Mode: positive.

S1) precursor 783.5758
++++ [>70%]: 373.2731 [C24H37O3+], 355.2604. +++ [30-70%]: 391.2823 [C24H39O4+], 374.2739, 309.2550. ++ [10-30%]: 392.2849, 356.2690 [C24H36O2+•], 337.2530 [C24H33O+], 310.2572. + [<10%]: 550.6948, 375.2869, 327.2822, 301.0672, 199.1493 [C15H19+].
Annotation: Ion formula probably C48H79O8+. This spectrum alone may not be enough to confirm it. Confidence 0.61. Retention time: 6.0 min.
Candidates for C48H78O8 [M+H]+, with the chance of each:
CC(CCC(=O)O)C1CCC2C3C(O)CC4CC(OC(=O)CCC(C)C5CCC6C7C(O)CC8CC(O)CCC8(C)C7CC(O)C56C)CCC4(C)C3CCC12C: 0.20
CC(CCC(=O)OC1CCC2(C)C(C1)CC(O)C1C2CC(O)C2(C)C(C(C)CCC(=O)O)CCC12)C1CCC2C3CCC4CC(O)CCC4(C)C3CC(O)C12C: 0.05
CC(CCC(=O)OC1CCC2(C)C(C1)CC(O)C1C2CC(O)C2(C)C(C(C)CCC(=O)O)CCC12)C1CCC2C3C(O)CC4CC(O)CCC4(C)C3CCC12C: 0.04
other: 0.71

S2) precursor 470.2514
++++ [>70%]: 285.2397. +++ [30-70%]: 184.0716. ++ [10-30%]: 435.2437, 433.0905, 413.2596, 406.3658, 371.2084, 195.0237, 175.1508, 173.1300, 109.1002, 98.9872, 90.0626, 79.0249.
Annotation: Unassigned. Retention time: 6.1 min.

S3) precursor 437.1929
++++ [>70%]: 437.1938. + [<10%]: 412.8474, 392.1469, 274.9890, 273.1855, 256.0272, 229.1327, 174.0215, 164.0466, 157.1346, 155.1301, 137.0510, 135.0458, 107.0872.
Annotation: Ion formula probably C24H30NaO6+. This ion alone may not settle the call. Retention time: 6.2 min.

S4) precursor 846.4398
++++ [>70%]: 437.1915 [C33H25O+]. +++ [30-70%]: 415.2107 [C24H31O6+], 119.0850 [C9H11+]. ++ [10-30%]: 416.2120, 135.0793. + [<10%]: 471.1747, 461.2472 [C33H33O2+], 436.8388, 436.6809, 433.2411 [C21H37O9+], 432.2422 [C17H38NO11+], 344.8427, 281.1307, 264.1345.
Annotation: Ion formula probably C48H64NO12+. This ion alone may not settle the call. Confidence 0.75. Retention time: 6.2 min.

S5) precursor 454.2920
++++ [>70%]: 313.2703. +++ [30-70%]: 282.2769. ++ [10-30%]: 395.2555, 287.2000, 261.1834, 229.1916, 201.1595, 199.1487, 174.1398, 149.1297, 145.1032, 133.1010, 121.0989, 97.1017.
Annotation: Ion formula C21H45NO7P+; adduct and structure open. This scan alone may not settle the call. Retention time: 6.6 min.

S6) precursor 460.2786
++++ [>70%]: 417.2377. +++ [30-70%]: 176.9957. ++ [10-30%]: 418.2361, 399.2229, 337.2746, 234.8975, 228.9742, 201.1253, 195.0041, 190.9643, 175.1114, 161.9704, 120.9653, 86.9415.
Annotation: A weak lead: LPE O-16:1, C21H44NO6P, [M+Na]+. Retention time: 7.0 min.

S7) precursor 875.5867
++++ [>70%]: 438.2958 [C21H45NO6P+]. ++ [10-30%]: 439.3019, 420.2888. + [<10%]: 440.3074, 421.2845, 395.2546, 284.2954 [C18H38NO+], 266.2845 [C18H36N+], 155.0104 [C3H8O5P+].
Annotation: Ion formula probably C42H89N2O12P2+. This ion alone may not settle the call. Confidence 0.62. Retention time: 7.0 min.

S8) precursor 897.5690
++++ [>70%]: 460.2795. +++ [30-70%]: 438.2952, 417.2341. ++ [10-30%]: 842.5651, 830.0275, 719.0283, 544.3383 [C26H52NNaO7P+], 462.2961, 461.2899, 441.3160, 220.0380, 184.0738, 136.0756 [C8H10NO+], 118.0641.
Annotation: Ion formula probably C42H88N2NaO12P2+. This ion alone may not settle the call. Confidence 0.63. Retention time: 7.0 min.

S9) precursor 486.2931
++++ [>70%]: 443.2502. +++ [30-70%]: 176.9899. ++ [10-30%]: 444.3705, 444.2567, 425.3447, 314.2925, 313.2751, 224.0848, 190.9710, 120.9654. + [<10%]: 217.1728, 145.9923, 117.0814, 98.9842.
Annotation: Ion formula C23H46NNaO6P+; adduct and structure open. This scan alone may not settle the call. Retention time: 7.1 min.

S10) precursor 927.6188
++++ [>70%]: 464.3136. +++ [30-70%]: 465.3139. ++ [10-30%]: 923.0208, 628.2537, 553.2499, 466.9987, 466.3109, 465.4149, 446.3059 [C30H40NO2+], 421.2751, 421.2343, 337.2658, 242.2883, 213.1373.
Annotation: Ion formula probably C46H93N2O12P2+. This ion alone may not settle the call. Confidence 0.60. Retention time: 7.1 min.

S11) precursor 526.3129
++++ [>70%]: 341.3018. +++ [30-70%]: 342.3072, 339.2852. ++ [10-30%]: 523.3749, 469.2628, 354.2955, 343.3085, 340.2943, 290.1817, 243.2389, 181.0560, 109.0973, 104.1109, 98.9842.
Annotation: Ion formula probably C24H49NO9P+. This scan alone may not settle the call. Retention time: 7.2 min.

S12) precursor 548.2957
++++ [>70%]: 461.2628 [C21H43NaO7P+ (C3H5NO2 lost)]. +++ [30-70%]: 443.2565 [C23H40O6P+ (CH8NNaO3 lost)], 341.3059 [C21H41O3+]. ++ [10-30%]: 548.3024 [C24H48NNaO9P+ (precursor)], 462.2706, 342.3097, 207.9975 [C3H8NNaO6P+], 195.0025 [C3H9NaO6P+], 146.9802 [C3HNO6+•]. + [<10%]: 477.2228 [C20H39NaO9P+ (C4H9N lost)], 444.2511, 381.2979, 282.0302, 120.9631.
Annotation: A weak lead: LPS 18:0, C24H48NO9P, [M+Na]+. Confidence 0.56. Retention time: 7.4 min.

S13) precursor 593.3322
++++ [>70%]: 301.1549 [C17H21N2O3+]. +++ [30-70%]: 180.0983 [C5H14N3O4+]. ++ [10-30%]: 591.2825, 539.2794 [C33H37N3O4+•], 336.1314 [C16H20N2O6+•], 330.0004, 303.1639, 302.1550 [C21H20NO+], 226.9358, 211.1366 [C15H17N+•], 181.1046, 136.0781, 132.0983, 118.9233.
Annotation: Likely formula C33H44N4O6 ([M+H]+, ion C33H45N4O6+). Class: Tetrapyrroles and derivatives. Confidence 0.79. Retention time: 7.4 min.
Candidates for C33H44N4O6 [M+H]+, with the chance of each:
Urobilinogen, CCC1=C(C)C(Cc2[nH]c(Cc3[nH]c(CC4NC(=O)C(C)=C4CC)c(C)c3CCC(=O)O)c(CCC(=O)O)c2C)NC1=O: 0.32
CCC1=C(C)C(Cc2[nH]c(Cc3[nH]c(C=C4NC(O)C(C)C4CC)c(C)c3CCC(=O)O)c(CCC(=O)O)c2C)=NC1=O: 0.05
CCC1=C(C)C(Cc2[nH]c(Cc3[nH]c(C=C4NC(=O)C(C)C4CC)c(C)c3CCC(O)O)c(CCC(=O)O)c2C)=NC1=O: 0.04
other: 0.59

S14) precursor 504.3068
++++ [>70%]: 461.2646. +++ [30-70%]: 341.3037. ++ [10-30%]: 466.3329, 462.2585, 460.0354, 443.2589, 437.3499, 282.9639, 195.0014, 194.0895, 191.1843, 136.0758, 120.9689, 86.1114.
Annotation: Probably LPE 18:0, C23H48NO7P, as [M+Na]+. Retention time: 7.4 min.

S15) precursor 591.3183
++++ [>70%]: 301.1534 [C17H21N2O3+]. +++ [30-70%]: 180.1008. ++ [10-30%]: 303.1674, 302.1566, 121.0638. + [<10%]: 466.2277, 447.2749, 329.2426 [C17H33N2O4+], 304.1788, 291.2213, 182.1143 [C5H16N3O4+], 181.1047, 161.0208, 79.0569.
Annotation: Ion formula probably C33H43N4O6+. Confidence 0.59. Retention time: 7.5 min.

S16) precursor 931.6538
++++ [>70%]: 466.3290. ++ [10-30%]: 635.1546, 572.3667, 510.2931, 467.4151, 467.3321, 448.3195. + [<10%]: 713.4427, 630.1396, 626.2684, 528.8145, 468.3350, 463.2899, 155.0187 [C3H7O7+].
Annotation: A weak lead: LPE O-18:1, C23H48NO6P, [2M+H]+. This ion alone may not settle the call. Confidence 0.52. Retention time: 7.6 min.

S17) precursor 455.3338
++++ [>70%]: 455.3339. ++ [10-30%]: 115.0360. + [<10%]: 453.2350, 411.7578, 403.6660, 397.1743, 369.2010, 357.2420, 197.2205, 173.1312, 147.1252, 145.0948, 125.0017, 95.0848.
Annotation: Ion formula probably C24H48NaO6+. Retention time: 7.6 min.

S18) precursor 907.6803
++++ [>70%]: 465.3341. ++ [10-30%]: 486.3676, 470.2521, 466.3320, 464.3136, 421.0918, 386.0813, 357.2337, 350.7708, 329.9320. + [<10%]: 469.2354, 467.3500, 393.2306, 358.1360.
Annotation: Ion formula probably C58H92NaO6+. This scan alone may not settle the call. Confidence 0.81. Retention time: 8.1 min.

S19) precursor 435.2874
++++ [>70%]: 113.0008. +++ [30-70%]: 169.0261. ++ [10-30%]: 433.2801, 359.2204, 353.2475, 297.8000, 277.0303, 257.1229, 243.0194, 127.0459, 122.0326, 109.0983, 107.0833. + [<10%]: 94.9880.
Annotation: No confident match or formula. Retention time: 8.4 min.

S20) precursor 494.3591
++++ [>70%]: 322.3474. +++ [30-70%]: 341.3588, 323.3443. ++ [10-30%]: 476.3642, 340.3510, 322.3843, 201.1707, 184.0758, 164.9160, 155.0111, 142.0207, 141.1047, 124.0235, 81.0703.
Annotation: Ion formula probably C25H53NO6P+. This scan alone may not settle the call. Retention time: 8.4 min.

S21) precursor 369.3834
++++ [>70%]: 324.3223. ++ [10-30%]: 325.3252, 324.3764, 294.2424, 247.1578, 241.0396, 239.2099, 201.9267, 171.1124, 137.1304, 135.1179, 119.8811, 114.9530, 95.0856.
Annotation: Ion formula probably C23H49N2O+. Some main peaks are unassigned, so the spectrum may be mixed. Retention time: 8.5 min.

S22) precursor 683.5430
++++ [>70%]: 353.2648 [C19H38NaO4+]. +++ [30-70%]: 354.2667. ++ [10-30%]: 456.2189, 425.1763, 375.2719 [C20H39O6+], 355.2764, 351.2555, 349.2136, 344.2302, 227.0223. + [<10%]: 597.0046, 351.2303, 321.1661, 149.0119.
Annotation: Ion formula probably C38H76NaO8+. This scan alone may not settle the call. Confidence 0.89. Retention time: 8.5 min.

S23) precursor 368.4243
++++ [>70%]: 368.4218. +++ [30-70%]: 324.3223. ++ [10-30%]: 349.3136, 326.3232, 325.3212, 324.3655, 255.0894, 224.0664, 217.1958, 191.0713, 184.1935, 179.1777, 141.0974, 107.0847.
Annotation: By mass alone: 107.0847 C8H11+. Retention time: 9.2 min.

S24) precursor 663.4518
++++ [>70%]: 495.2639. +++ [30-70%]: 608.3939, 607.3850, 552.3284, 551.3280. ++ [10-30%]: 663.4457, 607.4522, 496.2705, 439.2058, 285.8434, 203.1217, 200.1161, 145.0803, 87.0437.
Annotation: [M+H]+ of C42H63O4P; probably Tris(2,4-di-tert-butylphenyl)phosphate, CC(C)(C)c1ccc(OP(=O)(Oc2ccc(C(C)(C)C)cc2C(C)(C)C)Oc2ccc(C(C)(C)C)cc2C(C)(C)C)c(C(C)(C)C)c1 or a near isomer. Retention time: 9.8 min.

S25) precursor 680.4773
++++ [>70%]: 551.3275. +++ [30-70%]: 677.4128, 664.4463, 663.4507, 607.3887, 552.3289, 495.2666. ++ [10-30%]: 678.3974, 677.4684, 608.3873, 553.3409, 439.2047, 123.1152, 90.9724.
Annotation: Ion formula probably C42H67NO4P+. Retention time: 9.8 min.

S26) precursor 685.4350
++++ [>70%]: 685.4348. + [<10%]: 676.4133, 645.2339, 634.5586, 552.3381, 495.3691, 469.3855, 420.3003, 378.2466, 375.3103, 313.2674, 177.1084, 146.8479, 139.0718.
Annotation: Ion formula C42H63NaO4P+; adduct and structure open. This ion alone may not settle the call. Retention time: 9.8 min.

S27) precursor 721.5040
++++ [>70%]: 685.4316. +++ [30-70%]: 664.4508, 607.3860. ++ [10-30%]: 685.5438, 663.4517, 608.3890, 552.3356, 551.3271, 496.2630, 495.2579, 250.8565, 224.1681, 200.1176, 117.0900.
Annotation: Ion formula probably C44H70N2O4P+. This ion alone may not settle the call. Retention time: 10.1 min.

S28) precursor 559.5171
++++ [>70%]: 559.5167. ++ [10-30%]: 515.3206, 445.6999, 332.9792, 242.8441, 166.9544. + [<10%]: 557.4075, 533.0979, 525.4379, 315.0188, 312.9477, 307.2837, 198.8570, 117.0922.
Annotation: Ion formula probably C34H68N2NaO2+. This ion alone may not settle the call. Retention time: 10.7 min.

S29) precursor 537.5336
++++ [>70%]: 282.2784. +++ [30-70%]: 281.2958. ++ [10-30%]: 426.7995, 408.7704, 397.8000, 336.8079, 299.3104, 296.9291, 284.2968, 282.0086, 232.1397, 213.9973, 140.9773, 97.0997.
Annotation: Ion formula probably C34H69N2O2+. Some main peaks are unassigned, so the spectrum may be mixed. Retention time: 10.7 min.

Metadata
Species: Mus musculus
Instrument: maXis
This injection: method: extraction methanol-water (1:1); C18 positive ESI; extract: methanol-water (1:1); sex: female; health: healthy; genotype: specific pathogen free
Project: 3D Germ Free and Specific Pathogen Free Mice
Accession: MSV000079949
